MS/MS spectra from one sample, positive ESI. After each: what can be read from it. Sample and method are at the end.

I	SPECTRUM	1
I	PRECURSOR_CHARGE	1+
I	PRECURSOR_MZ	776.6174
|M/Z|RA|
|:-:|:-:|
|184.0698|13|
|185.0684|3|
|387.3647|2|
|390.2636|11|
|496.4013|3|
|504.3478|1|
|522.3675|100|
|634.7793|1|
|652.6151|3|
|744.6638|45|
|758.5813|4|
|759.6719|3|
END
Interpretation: Probably PC 35:0, C43H86NO8P, as [M+H]+. A better scan would help confirm this. Estimated probability 0.70. Observed at 20.9 min.

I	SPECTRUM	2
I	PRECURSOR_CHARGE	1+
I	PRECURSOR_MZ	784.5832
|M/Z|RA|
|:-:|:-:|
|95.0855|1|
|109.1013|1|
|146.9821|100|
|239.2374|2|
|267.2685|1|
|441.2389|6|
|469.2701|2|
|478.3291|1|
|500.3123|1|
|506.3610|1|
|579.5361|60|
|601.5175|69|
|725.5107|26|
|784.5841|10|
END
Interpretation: Losses from the precursor: C3H9N to 725.5107. Fragments: 601.5175 C37H70NaO4+, 579.5361 C37H71O4+, 146.9821 C2H5NaO4P+. Tentative composition C42H84NNaO8P+. Estimated probability 0.63. Observed at 21.8 min.

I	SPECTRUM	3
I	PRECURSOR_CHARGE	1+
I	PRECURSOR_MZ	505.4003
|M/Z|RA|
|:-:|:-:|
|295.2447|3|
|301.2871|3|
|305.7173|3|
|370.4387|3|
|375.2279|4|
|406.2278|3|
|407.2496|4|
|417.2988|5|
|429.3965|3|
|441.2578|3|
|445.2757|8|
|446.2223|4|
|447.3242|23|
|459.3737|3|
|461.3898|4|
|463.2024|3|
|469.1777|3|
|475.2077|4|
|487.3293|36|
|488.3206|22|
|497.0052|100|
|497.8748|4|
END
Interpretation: Tentative composition C30H53N2O4+. A better scan would help confirm this. Much of the strong signal is not assigned to this ion. Observed at 21.2 min.

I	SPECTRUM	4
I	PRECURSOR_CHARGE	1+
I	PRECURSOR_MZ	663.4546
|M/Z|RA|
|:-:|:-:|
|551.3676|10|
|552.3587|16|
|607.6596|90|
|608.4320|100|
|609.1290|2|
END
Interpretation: The ion is C42H64O4P+. A better scan would help confirm this. Observed at 20.9 min.

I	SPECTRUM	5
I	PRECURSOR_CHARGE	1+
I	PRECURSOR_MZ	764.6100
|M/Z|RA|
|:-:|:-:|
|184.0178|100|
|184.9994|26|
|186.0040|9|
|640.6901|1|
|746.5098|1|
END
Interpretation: Tentative composition C42H85NO8P+. The selected precursor is its M+2 isotope peak. Observed at 21.8 min.

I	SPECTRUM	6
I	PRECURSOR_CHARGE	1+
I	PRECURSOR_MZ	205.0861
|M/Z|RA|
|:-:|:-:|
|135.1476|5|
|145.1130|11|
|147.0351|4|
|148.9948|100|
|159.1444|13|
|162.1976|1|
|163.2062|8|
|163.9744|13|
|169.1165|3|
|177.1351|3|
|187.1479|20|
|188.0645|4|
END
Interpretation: Tentative composition C12H13O3+. A better scan would help confirm this. Much of the strong signal is not assigned to this ion. Observed at 22.2 min.

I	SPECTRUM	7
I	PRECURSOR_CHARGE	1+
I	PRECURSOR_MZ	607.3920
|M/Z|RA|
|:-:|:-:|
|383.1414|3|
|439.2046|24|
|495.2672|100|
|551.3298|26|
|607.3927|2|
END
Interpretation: Losses from the precursor: C4H8 to 551.3298. C38H56O4P+; most likely C38H55O4P as [M+H]+. No structure assigned. Estimated probability 0.88. Observed at 21.0 min.
Possible structures for C38H55O4P [M+H]+ (probability): CC(C)(C)c1ccc(OP(=O)(Oc2ccc(C(C)(C)C)cc2C(C)(C)C)Oc2ccc(C(C)(C)C)cc2C(C)(C)C)cc1 (in silico) 16%; (2-tert-butylphenyl) bis(2,4-ditert-butylphenyl) phosphate, CC(C)(C)c1ccc(OP(=O)(Oc2ccccc2C(C)(C)C)Oc2ccc(C(C)(C)C)cc2C(C)(C)C)c(C(C)(C)C)c1 4%; not listed 80%

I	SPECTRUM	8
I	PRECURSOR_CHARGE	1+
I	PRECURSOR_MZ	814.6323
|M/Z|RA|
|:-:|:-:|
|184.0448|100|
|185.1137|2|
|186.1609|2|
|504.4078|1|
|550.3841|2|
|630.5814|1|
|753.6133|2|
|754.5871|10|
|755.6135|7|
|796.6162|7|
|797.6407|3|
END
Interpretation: The ion is C46H89NO8P+. A better scan would help confirm this. Observed at 22.0 min.

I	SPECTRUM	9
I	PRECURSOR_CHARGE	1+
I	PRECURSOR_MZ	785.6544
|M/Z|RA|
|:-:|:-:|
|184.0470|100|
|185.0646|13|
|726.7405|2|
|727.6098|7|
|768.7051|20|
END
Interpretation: Tentative composition C45H90N2O6P+. Observed at 21.9 min.

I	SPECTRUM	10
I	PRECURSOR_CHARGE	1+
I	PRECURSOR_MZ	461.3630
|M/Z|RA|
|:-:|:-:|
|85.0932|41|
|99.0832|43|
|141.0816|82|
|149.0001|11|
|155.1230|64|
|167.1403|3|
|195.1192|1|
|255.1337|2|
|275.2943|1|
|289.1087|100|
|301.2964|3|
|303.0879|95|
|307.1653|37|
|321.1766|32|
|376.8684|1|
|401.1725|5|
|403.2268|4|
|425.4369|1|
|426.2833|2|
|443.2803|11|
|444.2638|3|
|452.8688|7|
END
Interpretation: The ion is C29H49O4+. A better scan would help confirm this. Much of the strong signal is not assigned to this ion. Observed at 21.4 min.

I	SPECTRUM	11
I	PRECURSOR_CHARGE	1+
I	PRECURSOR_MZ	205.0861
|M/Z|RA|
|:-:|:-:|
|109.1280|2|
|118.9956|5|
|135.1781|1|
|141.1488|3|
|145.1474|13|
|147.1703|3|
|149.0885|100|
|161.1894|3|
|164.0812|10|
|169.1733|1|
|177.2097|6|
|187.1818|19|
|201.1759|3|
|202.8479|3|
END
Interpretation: The ion is C12H13O3+. A better scan would help confirm this. Much of the strong signal is not assigned to this ion. Observed at 20.9 min.

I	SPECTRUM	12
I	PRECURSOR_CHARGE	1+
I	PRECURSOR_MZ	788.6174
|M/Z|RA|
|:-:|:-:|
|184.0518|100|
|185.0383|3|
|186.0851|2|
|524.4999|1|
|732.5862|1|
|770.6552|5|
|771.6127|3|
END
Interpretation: C44H87NO8P+; most likely C44H86NO8P as [M+H]+. No structure assigned. Estimated probability 0.80. Observed at 22.1 min.

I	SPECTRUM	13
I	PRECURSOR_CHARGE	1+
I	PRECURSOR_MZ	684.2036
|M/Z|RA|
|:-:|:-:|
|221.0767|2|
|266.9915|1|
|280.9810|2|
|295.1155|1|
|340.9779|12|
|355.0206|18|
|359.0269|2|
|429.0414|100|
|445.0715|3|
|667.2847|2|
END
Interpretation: Reads as siloxane background ion. A better scan would help confirm this. Estimated probability 0.93. Observed at 21.6 min.

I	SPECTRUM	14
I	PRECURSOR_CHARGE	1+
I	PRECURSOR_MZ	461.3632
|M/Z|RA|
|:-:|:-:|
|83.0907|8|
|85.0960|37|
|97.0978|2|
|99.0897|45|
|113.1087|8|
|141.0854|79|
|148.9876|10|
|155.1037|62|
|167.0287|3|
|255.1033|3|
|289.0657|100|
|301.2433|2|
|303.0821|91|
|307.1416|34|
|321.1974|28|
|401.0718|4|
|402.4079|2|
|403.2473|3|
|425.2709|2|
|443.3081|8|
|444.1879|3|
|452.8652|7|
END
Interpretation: Tentative composition C29H49O4+. A better scan would help confirm this. Much of the strong signal is not assigned to this ion. Observed at 22.2 min.

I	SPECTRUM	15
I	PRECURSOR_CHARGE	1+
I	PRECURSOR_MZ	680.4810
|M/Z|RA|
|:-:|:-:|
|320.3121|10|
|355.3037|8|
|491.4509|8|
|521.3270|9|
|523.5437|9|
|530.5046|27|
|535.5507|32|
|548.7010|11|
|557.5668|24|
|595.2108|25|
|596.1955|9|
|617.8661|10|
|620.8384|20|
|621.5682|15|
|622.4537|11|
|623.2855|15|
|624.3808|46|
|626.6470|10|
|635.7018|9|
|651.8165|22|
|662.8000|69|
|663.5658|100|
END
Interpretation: Tentative composition C42H67NO4P+. Another ion of the same compound would help confirm this. Much of the strong signal is not assigned to this ion. Observed at 21.0 min.

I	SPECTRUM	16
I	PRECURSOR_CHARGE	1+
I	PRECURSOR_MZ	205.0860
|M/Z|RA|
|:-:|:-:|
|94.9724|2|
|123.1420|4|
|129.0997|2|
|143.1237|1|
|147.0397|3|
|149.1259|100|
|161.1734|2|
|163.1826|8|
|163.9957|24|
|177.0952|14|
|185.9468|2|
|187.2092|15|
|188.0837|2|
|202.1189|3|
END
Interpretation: Tentative composition C12H13O3+. A better scan would help confirm this. Much of the strong signal is not assigned to this ion. Observed at 21.7 min.

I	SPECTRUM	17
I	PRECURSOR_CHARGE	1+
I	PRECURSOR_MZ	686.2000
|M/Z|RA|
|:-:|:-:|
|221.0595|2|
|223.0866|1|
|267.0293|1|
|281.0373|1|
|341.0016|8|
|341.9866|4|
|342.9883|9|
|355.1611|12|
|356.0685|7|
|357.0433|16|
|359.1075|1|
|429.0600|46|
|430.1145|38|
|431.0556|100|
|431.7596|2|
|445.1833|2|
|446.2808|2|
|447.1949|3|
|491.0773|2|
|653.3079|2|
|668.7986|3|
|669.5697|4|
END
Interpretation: Reads as siloxane background ion. A better scan would help confirm this. Estimated probability 0.93. Observed at 21.6 min.

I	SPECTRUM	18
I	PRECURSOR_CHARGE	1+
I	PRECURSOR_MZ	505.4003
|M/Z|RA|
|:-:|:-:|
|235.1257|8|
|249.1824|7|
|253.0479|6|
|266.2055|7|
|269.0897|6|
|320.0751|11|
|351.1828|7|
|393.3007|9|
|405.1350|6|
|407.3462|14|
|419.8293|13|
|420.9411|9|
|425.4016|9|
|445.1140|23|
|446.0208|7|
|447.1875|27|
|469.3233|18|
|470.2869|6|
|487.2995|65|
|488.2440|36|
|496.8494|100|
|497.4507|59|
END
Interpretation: Tentative composition C30H53N2O4+. A better scan would help confirm this. Much of the strong signal is not assigned to this ion. Observed at 22.2 min.

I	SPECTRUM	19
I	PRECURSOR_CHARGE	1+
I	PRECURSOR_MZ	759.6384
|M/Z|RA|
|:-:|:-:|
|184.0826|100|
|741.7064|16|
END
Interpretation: Tentative composition C43H88N2O6P+. A better scan would help confirm this. Observed at 22.0 min.

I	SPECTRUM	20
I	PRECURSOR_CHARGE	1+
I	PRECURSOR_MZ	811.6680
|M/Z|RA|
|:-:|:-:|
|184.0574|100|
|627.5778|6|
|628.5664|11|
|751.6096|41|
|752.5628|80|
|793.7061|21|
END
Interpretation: Tentative composition C47H92N2O6P+. A better scan would help confirm this. Much of the strong signal is not assigned to this ion. Observed at 22.0 min.

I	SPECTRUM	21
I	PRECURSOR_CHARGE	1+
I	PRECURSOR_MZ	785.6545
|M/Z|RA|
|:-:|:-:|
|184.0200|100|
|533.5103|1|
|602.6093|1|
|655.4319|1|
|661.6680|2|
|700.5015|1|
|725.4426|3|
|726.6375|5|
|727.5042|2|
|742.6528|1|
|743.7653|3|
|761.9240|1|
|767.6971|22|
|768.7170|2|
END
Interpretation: Tentative composition C45H90N2O6P+. A better scan would help confirm this. Observed at 22.3 min.

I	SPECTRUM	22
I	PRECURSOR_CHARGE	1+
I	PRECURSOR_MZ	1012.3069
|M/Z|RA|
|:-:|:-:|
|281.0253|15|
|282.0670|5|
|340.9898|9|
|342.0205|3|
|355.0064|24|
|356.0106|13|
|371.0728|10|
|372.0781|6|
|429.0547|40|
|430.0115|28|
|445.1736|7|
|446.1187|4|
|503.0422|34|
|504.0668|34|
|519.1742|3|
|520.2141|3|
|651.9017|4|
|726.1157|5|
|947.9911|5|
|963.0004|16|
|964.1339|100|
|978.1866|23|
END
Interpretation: Reads as siloxane background ion. A better scan would help confirm this. Estimated probability 0.93. Observed at 21.5 min.

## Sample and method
Instrument: LTQ Velos ETD
Run type: pooled QC
Method: LC-MS/MS lipidomics, positive mode
Project: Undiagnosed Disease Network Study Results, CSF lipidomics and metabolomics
